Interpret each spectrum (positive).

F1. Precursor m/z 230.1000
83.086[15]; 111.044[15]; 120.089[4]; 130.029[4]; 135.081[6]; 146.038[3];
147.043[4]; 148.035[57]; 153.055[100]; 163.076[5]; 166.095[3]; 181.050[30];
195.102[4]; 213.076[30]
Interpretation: No confident formula. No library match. Eluted at 6.4 min.

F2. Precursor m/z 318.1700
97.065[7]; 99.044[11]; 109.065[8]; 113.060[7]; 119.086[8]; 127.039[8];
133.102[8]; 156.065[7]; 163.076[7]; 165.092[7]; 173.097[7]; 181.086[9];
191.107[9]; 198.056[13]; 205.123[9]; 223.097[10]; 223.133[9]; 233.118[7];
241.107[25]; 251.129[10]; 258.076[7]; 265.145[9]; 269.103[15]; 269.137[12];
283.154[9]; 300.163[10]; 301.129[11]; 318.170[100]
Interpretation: Tentative composition C18H24NO4+. Eluted at 6.5 min.
Assigned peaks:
97.065 C6H9O+
99.044 C5H7O2+
109.065 C7H9O+
113.060 C6H9O2+
119.086 C9H11+ loss of C9H13NO4
127.039 C6H7O3+ loss of C12H17NO
133.102 C10H13+ loss of C8H11NO4
156.065 C7H10NO3+ loss of C11H14O
163.076 C10H11O2+ loss of C8H13NO2
165.092 C10H13O2+ loss of C8H11NO2
173.097 C12H13O+ loss of C6H11NO3
181.086 C10H13O3+ loss of C8H11NO
191.107 C12H15O2+ loss of C6H9NO2
205.123 C13H17O2+ loss of C5H7NO2
223.097 C12H15O4+ loss of C6H9N
223.133 C13H19O3+ loss of C5H5NO
233.118 C14H17O3+ loss of C4H7NO
251.129 C14H19O4+ loss of C4H5N
265.145 C15H21O4+ loss of C3H3N
318.170 C18H24NO4+ precursor

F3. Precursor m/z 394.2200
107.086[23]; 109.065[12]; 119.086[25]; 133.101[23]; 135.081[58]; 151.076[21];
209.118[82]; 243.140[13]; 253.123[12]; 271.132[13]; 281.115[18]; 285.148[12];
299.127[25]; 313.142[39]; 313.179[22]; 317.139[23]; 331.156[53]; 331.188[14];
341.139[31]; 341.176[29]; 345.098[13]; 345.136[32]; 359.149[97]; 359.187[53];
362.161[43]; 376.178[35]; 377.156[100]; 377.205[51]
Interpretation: By mass alone: 151.076 C9H11O2+, 135.081 C9H11O+, 133.101 C10H13+, 119.086 C9H11+, 109.065 C7H9O+, 107.086 C8H11+. No confident formula. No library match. Eluted at 6.7 min.

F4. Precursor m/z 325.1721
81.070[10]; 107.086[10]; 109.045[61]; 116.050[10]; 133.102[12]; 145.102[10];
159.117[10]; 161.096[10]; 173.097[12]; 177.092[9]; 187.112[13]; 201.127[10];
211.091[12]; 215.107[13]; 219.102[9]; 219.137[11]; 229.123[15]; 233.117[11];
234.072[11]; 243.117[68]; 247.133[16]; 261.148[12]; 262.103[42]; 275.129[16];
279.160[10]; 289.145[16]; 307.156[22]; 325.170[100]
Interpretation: [M+H]+ of C20H21FN2O; probably Citalopram, CN(C)CCCC1(c2ccc(F)cc2)OCc2cc(C#N)ccc21 or a near isomer. Eluted at 6.5 min.
Chance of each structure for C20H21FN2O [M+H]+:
Citalopram, CN(C)CCCC1(c2ccc(F)cc2)OCc2cc(C#N)ccc21, p=10%
something else, p=90%
Assigned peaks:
81.070 C6H9+
109.045 C7H6F+
116.050 C8H6N+
159.117 C12H15+ loss of C8H7FN2O
161.096 C11H13O+ loss of C9H9FN2
173.097 C12H13O+ loss of C8H9FN2
187.112 C13H15O+ loss of C7H7FN2
201.127 C14H17O+ loss of C6H5FN2
211.091 C15H12F+ loss of C5H10N2O
243.117 C19H15+ loss of CH7FN2O
262.103 C18H13FN+ loss of C2H9NO
325.170 C20H22FN2O+ precursor

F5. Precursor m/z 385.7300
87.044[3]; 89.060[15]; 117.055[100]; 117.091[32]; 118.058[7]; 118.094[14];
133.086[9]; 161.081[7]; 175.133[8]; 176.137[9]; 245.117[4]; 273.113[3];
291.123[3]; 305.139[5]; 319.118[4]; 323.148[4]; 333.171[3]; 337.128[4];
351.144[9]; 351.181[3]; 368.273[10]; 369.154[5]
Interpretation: By mass alone: 161.081 C7H13O4+, 133.086 C6H13O3+, 117.091 C6H13O2+, 117.055 C5H9O3+, 89.060 C4H9O2+. No confident formula. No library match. Eluted at 6.2 min.

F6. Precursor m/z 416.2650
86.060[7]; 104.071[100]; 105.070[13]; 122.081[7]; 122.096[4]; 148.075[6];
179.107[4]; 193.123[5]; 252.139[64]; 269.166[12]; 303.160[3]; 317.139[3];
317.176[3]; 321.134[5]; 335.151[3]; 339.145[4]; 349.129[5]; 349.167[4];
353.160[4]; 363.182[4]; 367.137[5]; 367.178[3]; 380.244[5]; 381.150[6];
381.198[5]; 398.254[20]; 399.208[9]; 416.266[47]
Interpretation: Precursor loses H2O to 398.254. By mass alone: 148.075 C9H10NO+, 122.081 C4H12NO3+, 105.070 C8H9+, 104.071 C4H10NO2+, 86.060 C4H8NO+. No confident formula. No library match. Eluted at 6.7 min.

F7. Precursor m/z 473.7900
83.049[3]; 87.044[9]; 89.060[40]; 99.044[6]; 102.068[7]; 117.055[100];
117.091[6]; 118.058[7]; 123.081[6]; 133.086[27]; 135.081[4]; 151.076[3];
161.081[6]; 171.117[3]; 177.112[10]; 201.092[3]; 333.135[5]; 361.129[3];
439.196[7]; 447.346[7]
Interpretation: By mass alone: 161.081 C7H13O4+, 133.086 C6H13O3+, 123.081 C8H11O+, 117.091 C6H13O2+, 117.055 C5H9O3+, 99.044 C5H7O2+, 89.060 C4H9O2+, 87.044 C4H7O2+. No confident formula. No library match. Eluted at 6.5 min.

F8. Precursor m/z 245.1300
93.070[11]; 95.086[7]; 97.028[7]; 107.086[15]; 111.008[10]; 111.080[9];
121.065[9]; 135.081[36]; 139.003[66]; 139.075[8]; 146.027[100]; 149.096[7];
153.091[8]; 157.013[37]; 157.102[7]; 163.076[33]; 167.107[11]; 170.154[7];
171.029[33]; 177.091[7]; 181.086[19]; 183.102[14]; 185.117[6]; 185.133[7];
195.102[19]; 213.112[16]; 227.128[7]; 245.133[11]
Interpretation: By mass alone: 170.154 C10H20NO+, 157.102 C12H13+, 149.096 C10H13O+, 139.075 C8H11O2+, 135.081 C9H11O+, 121.065 C8H9O+, 111.080 C7H11O+, 107.086 C8H11+, 97.028 C5H5O2+, 95.086 C7H11+, 93.070 C7H9+. No confident formula. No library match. Eluted at 6.6 min.

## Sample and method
Source given for the study: environmental samples
Instrument: Q Exactive
Preparation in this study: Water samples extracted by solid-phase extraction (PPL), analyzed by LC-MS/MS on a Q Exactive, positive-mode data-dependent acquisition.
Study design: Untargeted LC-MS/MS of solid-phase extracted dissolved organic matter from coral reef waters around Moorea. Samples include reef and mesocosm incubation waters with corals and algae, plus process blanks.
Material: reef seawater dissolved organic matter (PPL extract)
Extract: solid-phase extraction (PPL)
Setting: coral reef, Moorea
Project: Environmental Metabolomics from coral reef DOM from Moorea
